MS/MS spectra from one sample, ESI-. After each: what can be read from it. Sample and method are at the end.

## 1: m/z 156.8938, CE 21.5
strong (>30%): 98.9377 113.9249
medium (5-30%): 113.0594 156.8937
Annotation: Likely inorganic or metal-containing ion. (p = 0.80) The spectrum may be mixed. RT 22.5 min.

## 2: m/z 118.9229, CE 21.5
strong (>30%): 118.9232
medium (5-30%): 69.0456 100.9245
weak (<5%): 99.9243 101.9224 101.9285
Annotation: Likely inorganic or metal-containing ion. This scan alone may not settle the call. (p = 0.78) The spectrum may be mixed. RT 22.5 min.

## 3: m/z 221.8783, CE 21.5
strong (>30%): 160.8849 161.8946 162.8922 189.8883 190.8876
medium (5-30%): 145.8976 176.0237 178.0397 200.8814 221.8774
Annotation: Likely inorganic or metal-containing ion. (p = 0.80). RT 22.5 min.

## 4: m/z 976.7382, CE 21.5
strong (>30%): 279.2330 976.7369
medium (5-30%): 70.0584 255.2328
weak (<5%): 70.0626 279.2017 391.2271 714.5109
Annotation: Ion C57H103NO9P-, likely [M-H]- of C57H104NO9P; structure open. Likely class: Glycerophospholipids. (p = 0.97). RT 22.6 min.
Possible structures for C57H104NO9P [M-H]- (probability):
CCCCCC=CCC=CCCCCCCCC(=O)NCCOP(=O)(O)OCC(COC(=O)CCCCCCCCCCCCCCC)OC(=O)CCCCCCCC=CCC=CCCCCC: 30%
CCCCCC=CCC=CCCCCCCCC(=O)NCCOP(=O)(O)OCC(COC(=O)CCCCCCCC=CCC=CCCCCC)OC(=O)CCCCCCCCCCCCCCC: 14%
CCCCCC=CCC=CCCCCCCCC(=O)OCC(COP(=O)(O)OCCNC(=O)CCCCCCCCCCCCCCC)OC(=O)CCCCCCCC=CCC=CCCCCC: 6%
none of these: 50%
Peak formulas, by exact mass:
976.7369 = C57H103NO9P- (precursor)
391.2271 = C26H31O3-
279.2330 = C18H31O2-
255.2328 = C16H31O2-

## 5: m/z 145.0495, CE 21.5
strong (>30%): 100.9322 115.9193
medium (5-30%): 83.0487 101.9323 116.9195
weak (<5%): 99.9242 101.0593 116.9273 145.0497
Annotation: Likely inorganic or metal-containing ion. (p = 0.80) The spectrum may be mixed. RT 22.5 min.

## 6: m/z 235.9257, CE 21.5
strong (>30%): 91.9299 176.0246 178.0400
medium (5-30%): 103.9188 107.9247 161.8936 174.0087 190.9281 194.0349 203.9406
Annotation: Likely inorganic or metal-containing ion. (p = 0.80) The spectrum may be mixed. RT 22.5 min.

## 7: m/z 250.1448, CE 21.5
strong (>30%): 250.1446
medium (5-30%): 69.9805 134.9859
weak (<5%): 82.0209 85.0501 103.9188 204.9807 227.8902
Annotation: Likely inorganic or metal-containing ion. This scan alone may not settle the call. (p = 0.78). RT 22.6 min.

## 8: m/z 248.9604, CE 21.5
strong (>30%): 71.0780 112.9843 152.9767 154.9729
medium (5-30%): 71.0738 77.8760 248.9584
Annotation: Likely inorganic or metal-containing ion. (p = 0.80). RT 22.5 min.

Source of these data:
Organism: Solanum lycopersicum
Instrument: Thermo Q Exactive Plus Orbitrap
Method: C30 reversed phase, negative mode
Extract: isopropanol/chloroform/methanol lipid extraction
Treatment: hypoxia (48 h waterlogging)
Strain: Moneymaker
Material: roots
Sample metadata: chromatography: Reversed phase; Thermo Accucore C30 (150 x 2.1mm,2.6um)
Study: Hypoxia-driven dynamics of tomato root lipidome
